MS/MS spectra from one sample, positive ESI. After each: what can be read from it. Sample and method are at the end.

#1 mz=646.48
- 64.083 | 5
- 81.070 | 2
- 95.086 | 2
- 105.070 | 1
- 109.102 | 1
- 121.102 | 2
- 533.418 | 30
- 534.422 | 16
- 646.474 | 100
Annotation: By mass alone: 95.086 C7H11+, 81.070 C6H9+. RT 7.6 min.

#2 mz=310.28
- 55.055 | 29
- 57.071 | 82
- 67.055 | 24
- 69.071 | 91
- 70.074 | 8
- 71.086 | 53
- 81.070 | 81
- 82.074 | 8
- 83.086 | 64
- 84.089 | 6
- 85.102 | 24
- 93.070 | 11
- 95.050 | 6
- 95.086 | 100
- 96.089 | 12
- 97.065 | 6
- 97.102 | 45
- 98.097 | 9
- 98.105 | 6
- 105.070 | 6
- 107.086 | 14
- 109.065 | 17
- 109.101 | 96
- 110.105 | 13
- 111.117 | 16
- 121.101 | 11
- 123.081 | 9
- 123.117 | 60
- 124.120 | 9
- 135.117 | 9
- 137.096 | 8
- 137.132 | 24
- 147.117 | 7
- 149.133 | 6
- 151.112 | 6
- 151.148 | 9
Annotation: By mass alone: 109.101 C8H13+, 109.065 C7H9O+, 107.086 C8H11+, 105.070 C8H9+, 98.097 C6H12N+, 97.102 C7H13+, 97.065 C6H9O+, 95.086 C7H11+, 95.050 C6H7O+, 93.070 C7H9+, 85.102 C6H13+, 83.086 C6H11+, 81.070 C6H9+, 71.086 C5H11+, 69.071 C5H9+, 67.055 C5H7+. RT 7.9 min.

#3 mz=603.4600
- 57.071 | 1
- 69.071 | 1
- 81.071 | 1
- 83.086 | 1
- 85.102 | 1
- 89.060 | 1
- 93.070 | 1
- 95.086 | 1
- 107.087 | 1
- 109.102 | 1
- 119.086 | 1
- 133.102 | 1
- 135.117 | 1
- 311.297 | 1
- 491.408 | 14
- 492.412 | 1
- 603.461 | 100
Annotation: By mass alone: 109.102 C8H13+, 95.086 C7H11+, 93.070 C7H9+, 89.060 C4H9O2+, 69.071 C5H9+. RT 8.1 min.

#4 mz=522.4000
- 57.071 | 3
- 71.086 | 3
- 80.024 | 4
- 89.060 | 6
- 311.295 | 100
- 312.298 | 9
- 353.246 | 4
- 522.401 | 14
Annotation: By mass alone: 89.060 C4H9O2+. RT 8.4 min.

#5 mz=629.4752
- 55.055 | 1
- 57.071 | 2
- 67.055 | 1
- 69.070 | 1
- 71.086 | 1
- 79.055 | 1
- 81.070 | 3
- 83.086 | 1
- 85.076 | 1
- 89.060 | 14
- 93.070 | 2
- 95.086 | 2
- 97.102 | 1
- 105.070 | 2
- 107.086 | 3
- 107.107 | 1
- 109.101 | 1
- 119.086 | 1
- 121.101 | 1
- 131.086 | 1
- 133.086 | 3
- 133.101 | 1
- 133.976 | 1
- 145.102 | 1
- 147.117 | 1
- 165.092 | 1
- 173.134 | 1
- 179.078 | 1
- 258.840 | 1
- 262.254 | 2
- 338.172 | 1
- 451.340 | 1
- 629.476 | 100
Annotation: By mass alone: 147.117 C11H15+, 145.102 C11H13+, 133.101 C10H13+, 133.086 C6H13O3+, 119.086 C9H11+, 109.101 C8H13+, 107.086 C8H11+, 105.070 C8H9+, 97.102 C7H13+, 95.086 C7H11+, 93.070 C7H9+, 89.060 C4H9O2+, 81.070 C6H9+, 79.055 C6H7+, 71.086 C5H11+, 69.070 C5H9+, 67.055 C5H7+. Possible markers: 133.086 (polyethylene glycol unit), 89.060 (polyethylene glycol unit). RT 8.4 min.

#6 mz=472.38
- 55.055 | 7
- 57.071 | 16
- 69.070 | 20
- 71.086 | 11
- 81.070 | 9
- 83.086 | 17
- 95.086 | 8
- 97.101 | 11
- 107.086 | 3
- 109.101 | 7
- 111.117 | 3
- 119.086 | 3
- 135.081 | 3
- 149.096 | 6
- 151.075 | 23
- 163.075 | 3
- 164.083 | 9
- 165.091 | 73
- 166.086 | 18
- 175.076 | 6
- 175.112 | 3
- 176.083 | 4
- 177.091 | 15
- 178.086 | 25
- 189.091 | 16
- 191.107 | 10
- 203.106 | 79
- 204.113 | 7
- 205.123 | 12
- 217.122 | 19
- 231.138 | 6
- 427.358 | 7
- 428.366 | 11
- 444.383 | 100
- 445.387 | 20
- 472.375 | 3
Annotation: By mass alone: 149.096 C10H13O+, 109.101 C8H13+, 97.101 C7H13+, 95.086 C7H11+, 83.086 C6H11+, 81.070 C6H9+, 71.086 C5H11+, 69.070 C5H9+, 57.071 C4H9+, 55.055 C4H7+. RT 9.0 min.

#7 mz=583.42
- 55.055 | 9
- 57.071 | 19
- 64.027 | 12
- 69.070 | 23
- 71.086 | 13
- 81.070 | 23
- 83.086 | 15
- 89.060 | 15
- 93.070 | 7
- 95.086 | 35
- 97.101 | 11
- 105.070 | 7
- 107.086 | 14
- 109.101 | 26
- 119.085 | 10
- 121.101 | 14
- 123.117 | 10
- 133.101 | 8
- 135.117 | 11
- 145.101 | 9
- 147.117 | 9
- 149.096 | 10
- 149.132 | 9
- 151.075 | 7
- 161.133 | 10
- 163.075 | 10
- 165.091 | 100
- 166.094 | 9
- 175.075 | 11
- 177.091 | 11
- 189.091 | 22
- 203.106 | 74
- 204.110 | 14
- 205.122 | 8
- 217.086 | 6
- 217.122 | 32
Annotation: By mass alone: 161.133 C12H17+, 147.117 C11H15+, 145.101 C11H13+, 135.117 C10H15+, 133.101 C10H13+, 123.117 C9H15+, 119.085 C9H11+, 109.101 C8H13+, 107.086 C8H11+, 105.070 C8H9+, 97.101 C7H13+, 95.086 C7H11+, 93.070 C7H9+, 89.060 C4H9O2+, 83.086 C6H11+, 81.070 C6H9+, 71.086 C5H11+, 69.070 C5H9+, 57.071 C4H9+, 55.055 C4H7+. RT 9.0 min.

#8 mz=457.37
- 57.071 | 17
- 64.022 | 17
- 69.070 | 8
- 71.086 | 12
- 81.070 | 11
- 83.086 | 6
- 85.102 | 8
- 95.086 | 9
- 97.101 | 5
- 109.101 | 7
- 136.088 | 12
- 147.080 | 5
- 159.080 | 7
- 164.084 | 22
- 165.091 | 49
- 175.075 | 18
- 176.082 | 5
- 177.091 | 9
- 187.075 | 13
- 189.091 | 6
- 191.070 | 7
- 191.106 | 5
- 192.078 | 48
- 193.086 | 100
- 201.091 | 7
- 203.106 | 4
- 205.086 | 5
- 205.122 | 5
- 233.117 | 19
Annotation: By mass alone: 109.101 C8H13+, 95.086 C7H11+, 85.102 C6H13+, 83.086 C6H11+, 81.070 C6H9+, 71.086 C5H11+, 69.070 C5H9+. RT 9.3 min.

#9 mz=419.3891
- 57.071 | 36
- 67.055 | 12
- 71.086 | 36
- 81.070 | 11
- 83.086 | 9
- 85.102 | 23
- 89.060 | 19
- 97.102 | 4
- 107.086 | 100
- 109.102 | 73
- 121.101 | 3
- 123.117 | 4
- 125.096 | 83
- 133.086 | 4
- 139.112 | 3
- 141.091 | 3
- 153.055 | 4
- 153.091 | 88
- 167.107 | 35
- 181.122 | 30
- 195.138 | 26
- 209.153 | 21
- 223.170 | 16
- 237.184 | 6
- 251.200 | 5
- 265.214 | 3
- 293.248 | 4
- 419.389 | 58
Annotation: By mass alone: 125.096 C8H13O+, 109.102 C8H13+, 107.086 C8H11+, 89.060 C4H9O2+, 85.102 C6H13+, 83.086 C6H11+, 81.070 C6H9+, 71.086 C5H11+, 67.055 C5H7+. Possible markers: 89.060 (polyethylene glycol unit). RT 9.5 min.

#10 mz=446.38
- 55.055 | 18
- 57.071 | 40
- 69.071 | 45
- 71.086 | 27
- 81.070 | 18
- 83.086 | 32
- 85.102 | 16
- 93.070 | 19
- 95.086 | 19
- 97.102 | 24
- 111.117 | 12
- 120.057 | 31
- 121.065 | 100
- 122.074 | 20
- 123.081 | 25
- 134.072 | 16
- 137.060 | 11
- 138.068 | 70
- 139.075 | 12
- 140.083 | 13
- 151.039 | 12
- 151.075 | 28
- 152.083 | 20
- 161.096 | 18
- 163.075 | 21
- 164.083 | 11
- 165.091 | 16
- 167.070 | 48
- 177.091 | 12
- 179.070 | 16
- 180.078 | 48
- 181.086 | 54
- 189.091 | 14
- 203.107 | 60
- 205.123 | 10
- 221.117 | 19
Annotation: By mass alone: 123.081 C8H11O+, 121.065 C8H9O+, 111.117 C8H15+, 97.102 C7H13+, 95.086 C7H11+, 93.070 C7H9+, 85.102 C6H13+, 83.086 C6H11+, 81.070 C6H9+, 71.086 C5H11+, 69.071 C5H9+, 57.071 C4H9+, 55.055 C4H7+. RT 10.4 min.

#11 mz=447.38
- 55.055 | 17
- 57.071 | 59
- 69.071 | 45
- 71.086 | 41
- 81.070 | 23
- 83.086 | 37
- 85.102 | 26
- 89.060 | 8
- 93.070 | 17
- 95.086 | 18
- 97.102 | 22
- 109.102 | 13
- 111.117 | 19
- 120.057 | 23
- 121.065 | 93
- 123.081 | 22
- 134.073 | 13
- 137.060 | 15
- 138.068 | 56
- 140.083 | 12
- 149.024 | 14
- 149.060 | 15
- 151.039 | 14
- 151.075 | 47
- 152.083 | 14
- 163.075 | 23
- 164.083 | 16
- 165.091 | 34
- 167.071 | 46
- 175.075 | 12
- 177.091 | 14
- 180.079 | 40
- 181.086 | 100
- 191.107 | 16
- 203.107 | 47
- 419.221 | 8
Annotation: By mass alone: 167.071 C9H11O3+, 123.081 C8H11O+, 121.065 C8H9O+, 111.117 C8H15+, 109.102 C8H13+, 97.102 C7H13+, 95.086 C7H11+, 93.070 C7H9+, 89.060 C4H9O2+, 85.102 C6H13+, 83.086 C6H11+, 81.070 C6H9+, 71.086 C5H11+, 69.071 C5H9+. RT 10.4 min.

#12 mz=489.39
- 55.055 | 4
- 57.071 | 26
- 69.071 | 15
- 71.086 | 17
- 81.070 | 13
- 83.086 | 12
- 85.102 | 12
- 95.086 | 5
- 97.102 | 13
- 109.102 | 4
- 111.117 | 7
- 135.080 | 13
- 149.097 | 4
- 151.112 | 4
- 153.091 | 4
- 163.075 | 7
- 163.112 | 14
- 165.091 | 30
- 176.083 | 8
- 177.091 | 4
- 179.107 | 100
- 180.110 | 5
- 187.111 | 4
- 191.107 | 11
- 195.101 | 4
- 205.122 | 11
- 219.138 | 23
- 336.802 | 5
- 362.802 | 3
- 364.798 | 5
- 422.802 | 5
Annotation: By mass alone: 163.112 C11H15O+, 135.080 C9H11O+, 111.117 C8H15+, 97.102 C7H13+, 85.102 C6H13+, 83.086 C6H11+, 81.070 C6H9+, 71.086 C5H11+, 69.071 C5H9+. RT 10.7 min.

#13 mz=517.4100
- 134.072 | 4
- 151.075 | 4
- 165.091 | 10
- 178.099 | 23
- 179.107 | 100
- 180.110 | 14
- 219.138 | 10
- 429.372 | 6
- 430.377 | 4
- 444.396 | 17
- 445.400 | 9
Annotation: No confident match or formula. RT 10.7 min.

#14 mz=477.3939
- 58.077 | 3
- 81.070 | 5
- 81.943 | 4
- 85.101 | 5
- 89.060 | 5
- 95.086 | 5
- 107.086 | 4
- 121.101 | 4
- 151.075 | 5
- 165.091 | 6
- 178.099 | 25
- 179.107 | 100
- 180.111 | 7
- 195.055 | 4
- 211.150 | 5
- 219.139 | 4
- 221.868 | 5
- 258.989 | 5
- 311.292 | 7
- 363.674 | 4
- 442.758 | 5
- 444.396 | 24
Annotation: By mass alone: 95.086 C7H11+, 85.101 C6H13+. RT 10.8 min.

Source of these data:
Species: Euphorbiaceae
Mass spectrometer: Q-Exactive Plus
Preparation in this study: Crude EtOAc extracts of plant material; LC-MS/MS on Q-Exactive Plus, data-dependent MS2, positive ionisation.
Setting: New Caledonia
Material: plant crude extract
Extract: ethyl acetate
Method: Q-Exactive Plus, ddMS2, positive mode
Data set: New Caledonian Euphorbiaceae part2
